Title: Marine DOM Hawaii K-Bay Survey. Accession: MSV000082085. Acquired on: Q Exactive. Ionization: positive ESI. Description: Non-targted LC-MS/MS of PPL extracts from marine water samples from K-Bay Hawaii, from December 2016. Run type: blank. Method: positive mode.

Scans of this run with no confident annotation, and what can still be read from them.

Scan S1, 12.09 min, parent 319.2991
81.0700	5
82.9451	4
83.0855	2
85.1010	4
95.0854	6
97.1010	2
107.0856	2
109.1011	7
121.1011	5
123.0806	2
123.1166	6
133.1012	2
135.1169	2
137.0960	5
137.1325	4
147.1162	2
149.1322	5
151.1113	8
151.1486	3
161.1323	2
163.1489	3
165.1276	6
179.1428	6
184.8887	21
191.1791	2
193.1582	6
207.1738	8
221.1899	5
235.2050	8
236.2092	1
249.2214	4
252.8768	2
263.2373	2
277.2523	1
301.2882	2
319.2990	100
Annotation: Tentative composition C22H39O+. A better scan would help confirm this.
Assigned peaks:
m/z 81.0700 C6H9+
m/z 83.0855 C6H11+
m/z 85.1010 C6H13+
m/z 95.0854 C7H11+
m/z 97.1010 C7H13+
m/z 107.0856 C8H11+
m/z 109.1011 C8H13+
m/z 121.1011 C9H13+ loss of C13H26O
m/z 123.0806 C8H11O+ loss of C14H28
m/z 123.1166 C9H15+ loss of C13H24O
m/z 133.1012 C10H13+ loss of C12H26O
m/z 135.1169 C10H15+ loss of C12H24O
m/z 137.0960 C9H13O+ loss of C13H26
m/z 137.1325 C10H17+ loss of C12H22O
m/z 147.1162 C11H15+ loss of C11H24O
m/z 149.1322 C11H17+ loss of C11H22O
m/z 151.1113 C10H15O+ loss of C12H24
m/z 151.1486 C11H19+ loss of C11H20O
m/z 161.1323 C12H17+ loss of C10H22O
m/z 163.1489 C12H19+ loss of C10H20O
m/z 165.1276 C11H17O+ loss of C11H22
m/z 179.1428 C12H19O+ loss of C10H20
m/z 191.1791 C14H23+ loss of C8H16O
m/z 193.1582 C13H21O+ loss of C9H18
m/z 207.1738 C14H23O+ loss of C8H16
m/z 221.1899 C15H25O+ loss of C7H14
m/z 235.2050 C16H27O+ loss of C6H12
m/z 249.2214 C17H29O+ loss of C5H10
m/z 263.2373 C18H31O+ loss of C4H8
m/z 277.2523 C19H33O+ loss of C3H6
m/z 301.2882 C22H37+ loss of H2O
m/z 319.2990 precursor

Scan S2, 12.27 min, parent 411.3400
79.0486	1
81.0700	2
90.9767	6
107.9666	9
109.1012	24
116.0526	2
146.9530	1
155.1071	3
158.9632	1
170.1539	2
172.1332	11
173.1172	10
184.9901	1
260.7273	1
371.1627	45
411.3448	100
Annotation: Small ions: 155.1071 C9H15O2+, 109.1012 C8H13+. No confident formula. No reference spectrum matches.

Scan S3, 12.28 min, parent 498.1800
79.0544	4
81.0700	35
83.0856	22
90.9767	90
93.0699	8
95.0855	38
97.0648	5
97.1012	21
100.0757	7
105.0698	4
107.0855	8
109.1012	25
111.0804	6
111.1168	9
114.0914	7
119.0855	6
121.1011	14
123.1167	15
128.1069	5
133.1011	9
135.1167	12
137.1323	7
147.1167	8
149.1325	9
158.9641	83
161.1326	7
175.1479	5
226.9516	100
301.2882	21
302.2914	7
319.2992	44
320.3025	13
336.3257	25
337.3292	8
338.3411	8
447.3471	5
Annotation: Small ions: 161.1326 C12H17+, 149.1325 C11H17+, 147.1167 C11H15+, 137.1323 C10H17+, 135.1167 C10H15+, 133.1011 C10H13+, 123.1167 C9H15+, 121.1011 C9H13+, 119.0855 C9H11+, 111.1168 C8H15+, 109.1012 C8H13+, 107.0855 C8H11+, 97.1012 C7H13+, 95.0855 C7H11+, 93.0699 C7H9+, 83.0856 C6H11+, 81.0700 C6H9+. No confident formula. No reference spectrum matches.

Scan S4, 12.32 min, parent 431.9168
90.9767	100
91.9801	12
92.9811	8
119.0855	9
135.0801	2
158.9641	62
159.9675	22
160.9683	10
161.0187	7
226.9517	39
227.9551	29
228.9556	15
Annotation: Likely inorganic or metal-containing ion.

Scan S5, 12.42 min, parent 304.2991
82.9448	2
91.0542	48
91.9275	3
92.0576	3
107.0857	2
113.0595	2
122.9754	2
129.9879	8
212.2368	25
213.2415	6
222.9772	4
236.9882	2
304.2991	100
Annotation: The ion is C21H38N+. Class: Benzene and substituted derivatives. A better scan would help confirm this.
Assigned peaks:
m/z 91.0542 C7H7+
m/z 107.0857 C8H11+ loss of C13H27N
m/z 212.2368 C14H30N+ loss of C7H8
m/z 304.2991 precursor

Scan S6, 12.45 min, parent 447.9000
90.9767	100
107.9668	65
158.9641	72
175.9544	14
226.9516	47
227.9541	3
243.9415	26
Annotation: Likely inorganic or metal-containing ion.

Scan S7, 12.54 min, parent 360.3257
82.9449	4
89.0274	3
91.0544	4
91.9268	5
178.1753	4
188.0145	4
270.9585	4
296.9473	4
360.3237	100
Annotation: The ion is C22H43NNaO+. Another ion of the same compound would help confirm this.

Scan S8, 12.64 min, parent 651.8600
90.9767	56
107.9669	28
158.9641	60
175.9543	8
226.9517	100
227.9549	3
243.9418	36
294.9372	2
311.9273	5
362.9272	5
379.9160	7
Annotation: Likely inorganic or metal-containing ion.

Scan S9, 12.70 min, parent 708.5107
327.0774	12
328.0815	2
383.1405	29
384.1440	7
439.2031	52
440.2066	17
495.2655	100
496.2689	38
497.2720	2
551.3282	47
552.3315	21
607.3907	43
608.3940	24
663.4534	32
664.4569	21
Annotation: Mass differences fit C2H7N to 663.4534. Formula candidates: C37H76NO7P2+ (score 0.19, explains 94%). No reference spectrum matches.

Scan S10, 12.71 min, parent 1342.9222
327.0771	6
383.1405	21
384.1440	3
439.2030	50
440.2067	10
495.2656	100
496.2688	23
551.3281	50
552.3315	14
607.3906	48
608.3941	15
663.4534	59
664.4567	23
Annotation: Tentative composition C84H130NO8P2+. Another ion of the same compound would help confirm this. Some main peaks are unassigned, so the spectrum may be mixed.

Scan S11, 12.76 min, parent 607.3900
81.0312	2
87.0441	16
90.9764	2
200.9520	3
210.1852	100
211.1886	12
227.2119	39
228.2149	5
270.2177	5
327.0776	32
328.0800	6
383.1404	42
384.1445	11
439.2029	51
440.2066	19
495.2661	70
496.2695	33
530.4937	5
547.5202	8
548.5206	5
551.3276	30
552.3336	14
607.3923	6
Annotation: C38H56O4P+; most likely C38H55O4P as [M+H]+. No structure assigned. Class: Organic phosphoric acids and derivatives.
Structure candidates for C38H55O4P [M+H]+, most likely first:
CC(C)(C)c1ccc(OP(=O)(Oc2ccc(C(C)(C)C)cc2C(C)(C)C)Oc2ccc(C(C)(C)C)cc2C(C)(C)C)cc1 (in silico): 0.20
none of these: 0.80
Assigned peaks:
m/z 327.0776 C18H16O4P+
m/z 383.1404 C22H24O4P+
m/z 439.2029 C26H32O4P+ loss of C12H24
m/z 495.2661 C30H40O4P+ loss of C8H16
m/z 551.3276 C34H48O4P+ loss of C4H8
m/z 607.3923 precursor

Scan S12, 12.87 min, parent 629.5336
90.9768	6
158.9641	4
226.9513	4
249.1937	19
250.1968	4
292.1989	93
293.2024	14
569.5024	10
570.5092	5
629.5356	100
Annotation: Tentative composition C36H70N4NaO3+.
Assigned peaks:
m/z 249.1937 C13H26N2NaO+
m/z 292.1989 C14H27N3NaO2+
m/z 569.5024 C35H66N2NaO2+ loss of CH4N2O
m/z 629.5356 precursor

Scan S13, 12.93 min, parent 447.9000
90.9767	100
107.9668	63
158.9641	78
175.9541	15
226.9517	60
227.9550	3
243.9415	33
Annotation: Likely inorganic or metal-containing ion.

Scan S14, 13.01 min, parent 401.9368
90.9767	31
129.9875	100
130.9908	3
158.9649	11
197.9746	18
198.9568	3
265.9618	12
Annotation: Likely inorganic or metal-containing ion.

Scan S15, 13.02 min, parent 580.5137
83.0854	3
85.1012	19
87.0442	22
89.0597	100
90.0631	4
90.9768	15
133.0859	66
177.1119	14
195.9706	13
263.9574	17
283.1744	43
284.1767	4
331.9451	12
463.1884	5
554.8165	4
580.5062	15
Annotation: C32H70NO7+; most likely C32H66O7 as [M+NH4]+. No structure assigned. Class: Organooxygen compounds.
Structure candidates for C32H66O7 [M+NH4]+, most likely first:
CCCCCCCCCCOCCOCCOCCOCCOCCOCCOCCCCCCCCCC: 0.10
CCCCCCCCCCCCCCCCCCCCOCCOCCOCCOCCOCCOCCO (in silico): 0.10
none of these: 0.80
Assigned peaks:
m/z 85.1012 C6H13+
m/z 87.0442 C4H7O2+
m/z 283.1744 C12H27O7+
